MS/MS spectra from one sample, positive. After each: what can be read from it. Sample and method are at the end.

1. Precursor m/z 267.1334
116.070 7% C5H10NO2+ / 120.080 100% / 121.084 11% / 129.099 16% / 130.064 10% C9H8N+ / 137.047 10% / 147.113 7% C6H15N2O2+ / 149.057 7% C4H9N2O4+ / 156.076 7% / 158.093 8% / 159.094 9% / 166.086 30% C9H12NO2+ / 175.120 18% / 221.131 8% C12H17N2O2+ (loss of CH2O2)
Result: Tentative composition C13H19N2O4+. Likely class: Carboxylic acids and derivatives. Confidence 0.52. Retention time: 61 s.

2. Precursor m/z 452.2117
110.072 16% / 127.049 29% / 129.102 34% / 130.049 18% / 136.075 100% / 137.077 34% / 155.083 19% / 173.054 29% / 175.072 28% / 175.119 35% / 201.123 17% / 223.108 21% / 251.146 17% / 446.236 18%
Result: Small ions: 173.054 C6H9N2O4+. Retention time: 62 s.

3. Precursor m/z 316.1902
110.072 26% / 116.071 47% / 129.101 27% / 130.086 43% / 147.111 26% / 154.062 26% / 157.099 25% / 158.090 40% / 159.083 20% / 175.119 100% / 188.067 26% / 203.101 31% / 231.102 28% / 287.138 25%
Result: Tentative composition C19H26NO3+. This scan alone may not settle the call. Some main peaks are unassigned, so the spectrum may be mixed. Retention time: 62 s.

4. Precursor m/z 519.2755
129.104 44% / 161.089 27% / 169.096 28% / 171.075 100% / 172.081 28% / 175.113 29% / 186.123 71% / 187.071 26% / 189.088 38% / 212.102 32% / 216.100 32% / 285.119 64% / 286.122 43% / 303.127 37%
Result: Not annotated. Retention time: 74 s.

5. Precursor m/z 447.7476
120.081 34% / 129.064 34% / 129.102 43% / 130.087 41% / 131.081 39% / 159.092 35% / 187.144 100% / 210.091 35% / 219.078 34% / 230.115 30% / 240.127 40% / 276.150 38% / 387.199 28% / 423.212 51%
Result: No annotation. Retention time: 75 s.

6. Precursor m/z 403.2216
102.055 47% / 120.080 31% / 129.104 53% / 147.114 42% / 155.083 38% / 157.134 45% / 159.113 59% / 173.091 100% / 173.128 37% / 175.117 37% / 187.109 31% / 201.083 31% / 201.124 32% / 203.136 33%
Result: Small ions: 102.055 C4H8NO2+. Retention time: 76 s.

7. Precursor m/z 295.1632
116.072 17% C5H10NO2+ / 120.081 100% / 123.041 17% C2H7N2O4+ / 130.061 16% / 136.075 26% C8H10NO+ / 137.078 19% / 144.007 14% / 146.093 19% / 147.040 19% C4H7N2O4+ / 166.086 71% C9H12NO2+ / 175.120 17% / 177.103 18% C10H13N2O+ / 182.080 34% C9H12NO3+ / 223.107 22% C11H15N2O3+ (loss of C4H8O)
Result: Tentative composition C15H23N2O4+. This scan alone may not settle the call. Confidence 0.54. Retention time: 79 s.

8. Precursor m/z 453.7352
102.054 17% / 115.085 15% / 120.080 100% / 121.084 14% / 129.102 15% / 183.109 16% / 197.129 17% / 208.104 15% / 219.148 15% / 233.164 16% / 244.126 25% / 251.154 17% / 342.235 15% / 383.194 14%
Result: Small ions: 115.085 C5H11N2O+, 102.054 C4H8NO2+. Retention time: 80 s.

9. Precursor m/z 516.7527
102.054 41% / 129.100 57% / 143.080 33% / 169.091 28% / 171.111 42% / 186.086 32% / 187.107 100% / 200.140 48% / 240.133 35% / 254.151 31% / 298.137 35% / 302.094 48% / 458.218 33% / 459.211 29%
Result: Small ions: 102.054 C4H8NO2+. Retention time: 88 s.

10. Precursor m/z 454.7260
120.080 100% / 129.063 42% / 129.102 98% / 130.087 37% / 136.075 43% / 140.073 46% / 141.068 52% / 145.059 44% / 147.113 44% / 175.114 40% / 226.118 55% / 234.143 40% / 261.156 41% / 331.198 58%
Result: Small ions: 145.059 C5H9N2O3+. Retention time: 89 s.

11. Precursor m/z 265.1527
103.055 16% C8H7+ / 110.072 8% / 119.073 6% / 120.080 100% / 120.126 4% / 121.084 12% / 129.103 6% / 130.085 5% C6H12NO2+ / 136.933 5% / 158.090 5% / 175.118 4% / 181.103 4% / 205.091 4% / 240.133 5%
Result: Ion C14H21N2O3+, likely [M+H]+ of C14H20N2O3; structure open. Likely class: Carboxylic acids and derivatives. Confidence 0.87. Retention time: 95 s.

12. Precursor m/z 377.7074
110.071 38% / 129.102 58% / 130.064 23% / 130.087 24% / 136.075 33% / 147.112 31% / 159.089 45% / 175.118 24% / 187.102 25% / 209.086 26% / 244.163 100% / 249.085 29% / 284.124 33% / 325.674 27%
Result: Not annotated. Retention time: 108 s.

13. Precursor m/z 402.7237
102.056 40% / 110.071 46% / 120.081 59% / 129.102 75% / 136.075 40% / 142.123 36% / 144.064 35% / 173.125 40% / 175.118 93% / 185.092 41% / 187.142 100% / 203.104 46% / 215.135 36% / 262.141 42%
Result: Small ions: 102.056 C4H8NO2+. Retention time: 110 s.

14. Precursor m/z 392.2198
129.102 40% / 130.088 39% / 147.112 41% C6H15N2O2+ / 171.111 24% / 181.092 20% / 184.069 33% / 199.106 21% C9H15N2O3+ / 201.096 20% / 212.066 22% C8H10N3O4+ / 229.093 29% / 238.119 30% C11H16N3O3+ / 244.165 100% C11H22N3O3+ / 245.166 24% / 345.207 22%
Result: Tentative composition C20H30N3O5+. The call may need more than this one scan. Confidence 0.54. Retention time: 113 s.

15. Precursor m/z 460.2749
104.049 23% C7H6N+ / 129.064 56% / 129.100 21% / 169.135 32% C9H17N2O+ / 171.113 21% C8H15N2O2+ / 173.088 19% / 183.144 27% / 196.144 67% C10H18N3O+ / 197.128 82% C10H17N2O2+ / 214.154 100% C10H20N3O2+ / 224.141 29% / 298.101 21% / 331.201 23% C19H27N2O3+ / 442.266 28% C20H36N5O6+ (loss of H2O)
Result: Ion C20H38N5O7+, likely [M+H]+ of C20H37N5O7; structure open. This scan alone may not settle the call. Confidence 0.92. Retention time: 115 s.

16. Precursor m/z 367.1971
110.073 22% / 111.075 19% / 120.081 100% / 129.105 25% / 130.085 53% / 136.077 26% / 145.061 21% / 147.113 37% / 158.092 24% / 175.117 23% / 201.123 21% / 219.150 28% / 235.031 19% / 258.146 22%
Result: Unknown. Retention time: 115 s.

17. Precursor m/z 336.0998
110.071 19% C5H8N3+ / 116.018 17% / 120.080 20% / 143.027 24% C5H7N2OS+ / 146.061 22% C9H8NO+ / 148.074 50% C9H10NO+ / 169.132 18% / 173.028 28% C7H9O3S+ / 174.078 52% / 175.081 35% / 183.067 18% / 188.069 19% C11H10NO2+ / 189.032 63% / 190.031 100% C10H8NOS+
Result: Tentative composition C15H18N3O4S+. Confidence 0.59. Retention time: 116 s.
Possible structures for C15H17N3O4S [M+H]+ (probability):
  12% O=C(O)CNC(=O)C1CSC(Cc2c[nH]c3ccc(O)cc23)N1 (in silico)
  88% not listed

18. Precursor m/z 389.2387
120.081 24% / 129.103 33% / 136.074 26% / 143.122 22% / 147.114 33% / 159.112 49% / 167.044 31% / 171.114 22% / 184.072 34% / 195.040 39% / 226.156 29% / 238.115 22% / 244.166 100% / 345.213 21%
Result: No annotation. Retention time: 118 s.

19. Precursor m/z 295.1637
91.054 12% C7H7+ / 107.048 7% C7H7O+ / 110.070 8% / 119.047 24% C8H7O+ / 120.080 13% / 121.083 5% / 129.101 6% / 136.075 100% C8H10NO+ / 151.022 10% / 157.108 6% / 158.960 5% / 178.061 6% / 185.103 6% / 217.140 5%
Result: Ion C15H23N2O4+, likely [M+H]+ of C15H22N2O4; structure open. Likely class: Carboxylic acids and derivatives. Confidence 0.89. Retention time: 121 s.

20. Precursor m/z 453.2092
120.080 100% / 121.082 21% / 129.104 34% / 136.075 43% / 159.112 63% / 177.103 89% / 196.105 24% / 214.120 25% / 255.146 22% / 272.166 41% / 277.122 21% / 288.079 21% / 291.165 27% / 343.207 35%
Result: No confident match or formula. Retention time: 126 s.

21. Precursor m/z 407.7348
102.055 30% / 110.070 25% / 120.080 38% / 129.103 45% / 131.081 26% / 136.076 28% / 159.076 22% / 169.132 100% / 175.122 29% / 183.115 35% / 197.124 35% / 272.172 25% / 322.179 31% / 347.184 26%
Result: Small ions: 102.055 C4H8NO2+. Retention time: 128 s.

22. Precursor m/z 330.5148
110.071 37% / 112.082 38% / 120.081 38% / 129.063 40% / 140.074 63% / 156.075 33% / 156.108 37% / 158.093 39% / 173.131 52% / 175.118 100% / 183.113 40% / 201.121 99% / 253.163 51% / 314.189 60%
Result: Unassigned. Retention time: 129 s.

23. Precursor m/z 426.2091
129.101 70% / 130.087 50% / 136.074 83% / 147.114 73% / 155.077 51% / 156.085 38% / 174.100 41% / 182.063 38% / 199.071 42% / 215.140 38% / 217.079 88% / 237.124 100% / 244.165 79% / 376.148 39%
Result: No confident match or formula. Retention time: 132 s.

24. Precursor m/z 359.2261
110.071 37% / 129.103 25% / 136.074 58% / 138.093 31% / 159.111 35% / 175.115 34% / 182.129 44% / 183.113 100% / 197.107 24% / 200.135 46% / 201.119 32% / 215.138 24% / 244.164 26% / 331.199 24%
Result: No confident match or formula. Retention time: 137 s.

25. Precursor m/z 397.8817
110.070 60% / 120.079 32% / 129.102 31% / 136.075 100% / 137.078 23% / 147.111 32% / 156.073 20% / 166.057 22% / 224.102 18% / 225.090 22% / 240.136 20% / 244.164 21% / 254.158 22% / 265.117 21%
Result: Small ions: 147.111 C6H15N2O2+. Retention time: 146 s.

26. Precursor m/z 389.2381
110.071 79% C5H8N3+ / 116.071 42% C5H10NO2+ / 120.082 33% / 129.102 52% / 131.080 31% C5H11N2O2+ / 147.112 35% C6H15N2O2+ / 159.111 27% C7H15N2O2+ / 170.097 29% C12H12N+ / 173.129 100% C8H17N2O2+ / 175.118 66% C6H15N4O2+ / 183.149 28% C10H19N2O+ / 197.126 32% / 201.121 41% C9H17N2O3+ / 203.137 28% C9H19N2O3+
Result: Tentative composition C17H33N4O6+. The call may need more than this one scan. Confidence 0.54. Retention time: 154 s.

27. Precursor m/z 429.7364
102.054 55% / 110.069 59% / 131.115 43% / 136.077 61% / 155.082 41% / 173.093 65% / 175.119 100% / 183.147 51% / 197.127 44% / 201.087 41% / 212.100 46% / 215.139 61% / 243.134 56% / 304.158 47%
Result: Small ions: 102.054 C4H8NO2+. Retention time: 155 s.

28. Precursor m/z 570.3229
157.095 13% / 169.096 10% C8H13N2O2+ / 169.131 13% / 186.086 19% C7H12N3O3+ / 212.103 10% C9H14N3O3+ / 215.138 100% C10H19N2O3+ / 216.141 21% / 229.129 25% C9H17N4O3+ / 240.132 9% / 257.123 36% / 285.157 15% / 328.198 30% / 356.187 15% C10H26N7O7+ / 570.322 9% C25H44N7O8+ precursor
Result: Ion C25H44N7O8+, likely [M+H]+ of C25H43N7O8; structure open. Confidence 0.70. Retention time: 155 s.

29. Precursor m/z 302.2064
86.096 3% / 110.073 7% / 112.086 5% C5H10N3+ / 118.087 6% C5H12NO2+ / 120.081 11% / 129.102 5% / 147.111 4% C6H15N2O2+ / 157.133 100% C8H17N2O+ / 158.137 8% / 159.090 4% C10H11N2+ / 175.119 5% / 185.131 8% / 186.128 4% / 231.169 12% C11H23N2O3+ (loss of C3H5NO)
Result: Ion C14H28N3O4+, likely [M+H]+ of C14H27N3O4; structure open. This scan alone may not settle the call. Confidence 0.76. Retention time: 157 s.
Possible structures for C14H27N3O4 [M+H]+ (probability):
  11% Ala-Ile-Val, CCC(C)C(NC(=O)C(C)N)C(=O)NC(C(=O)O)C(C)C
  10% Ala-Leu-Val, CC(C)CC(NC(=O)C(C)N)C(=O)NC(C(=O)O)C(C)C
  6% Leu-Ala-Val, CC(C)CC(N)C(=O)NC(C)C(=O)NC(C(=O)O)C(C)C
  73% not listed

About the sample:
Species: Mus musculus
MS platform: maXis
Preparation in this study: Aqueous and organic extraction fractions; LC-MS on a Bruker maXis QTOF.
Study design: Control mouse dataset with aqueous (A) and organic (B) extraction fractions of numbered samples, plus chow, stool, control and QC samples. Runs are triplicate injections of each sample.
Extract: aqueous
Project: Mouse dataset
